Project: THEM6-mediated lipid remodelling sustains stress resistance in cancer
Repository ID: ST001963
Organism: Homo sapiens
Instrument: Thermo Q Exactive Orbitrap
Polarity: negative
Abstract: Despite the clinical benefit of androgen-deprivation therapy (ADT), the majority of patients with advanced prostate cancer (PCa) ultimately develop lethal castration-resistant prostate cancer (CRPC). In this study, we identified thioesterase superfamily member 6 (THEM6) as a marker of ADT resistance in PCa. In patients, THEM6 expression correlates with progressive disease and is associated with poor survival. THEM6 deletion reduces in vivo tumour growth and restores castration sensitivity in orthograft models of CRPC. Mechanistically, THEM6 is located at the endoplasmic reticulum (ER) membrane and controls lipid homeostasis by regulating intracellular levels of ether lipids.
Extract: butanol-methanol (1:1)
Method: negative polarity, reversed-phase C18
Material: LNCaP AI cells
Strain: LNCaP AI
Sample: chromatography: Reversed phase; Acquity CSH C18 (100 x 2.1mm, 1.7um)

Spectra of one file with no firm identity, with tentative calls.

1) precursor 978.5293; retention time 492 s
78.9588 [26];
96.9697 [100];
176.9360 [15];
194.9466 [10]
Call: Tentative composition C46H82N3O15P2-. This scan alone may not settle the call.
Ranked candidates for C46H83N3O15P2 [M-H]-: CCCCCCCCC=CCCCCCCCC(=O)OC(COC(=O)CCCCCCCCCCCCCCC)COP(=O)(O)OP(=O)(O)OCC1OC(n2ccc(N)nc2=O)C(O)C1O 7%; CCCCCCC=CCCCCCCCCCC(=O)OC(COC(=O)CCCCCCCCCCCCCCC)COP(=O)(O)OP(=O)(O)OCC1OC(n2ccc(N)nc2=O)C(O)C1O 3%; not listed 90%
Fragment ions: 78.9588 O3P-; 96.9697 H2O4P-

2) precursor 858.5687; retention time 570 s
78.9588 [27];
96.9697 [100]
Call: Tentative composition C49H81NO9P-.
Fragment ions: 78.9588 O3P-; 96.9697 H2O4P-

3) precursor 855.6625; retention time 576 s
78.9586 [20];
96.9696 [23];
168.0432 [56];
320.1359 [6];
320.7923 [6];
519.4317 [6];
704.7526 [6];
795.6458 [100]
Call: Composition C48H92N2O8P-; not identified further.

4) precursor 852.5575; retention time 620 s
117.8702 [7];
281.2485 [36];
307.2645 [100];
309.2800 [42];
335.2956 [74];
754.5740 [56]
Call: Tentatively the lipid PC 42:10 (C50H80NO8P, [M-H]-). This scan alone may not settle the call.
Fragment ions: 281.2485 C18H33O2-; 307.2645 C20H35O2-; 309.2800 C20H37O2-; 335.2956 C22H39O2-

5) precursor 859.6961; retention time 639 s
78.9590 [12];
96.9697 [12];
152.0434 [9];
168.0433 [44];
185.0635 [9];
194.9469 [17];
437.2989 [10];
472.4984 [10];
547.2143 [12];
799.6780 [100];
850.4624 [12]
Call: Composition C48H96N2O8P-; not identified further.

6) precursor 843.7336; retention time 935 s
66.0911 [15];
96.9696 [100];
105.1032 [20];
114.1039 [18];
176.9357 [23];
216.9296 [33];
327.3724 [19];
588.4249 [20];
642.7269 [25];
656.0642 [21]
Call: No formula scored well. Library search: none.

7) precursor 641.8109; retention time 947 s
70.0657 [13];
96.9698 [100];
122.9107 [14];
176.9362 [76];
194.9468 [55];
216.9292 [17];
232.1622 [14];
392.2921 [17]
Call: Likely inorganic or metal-containing ion.
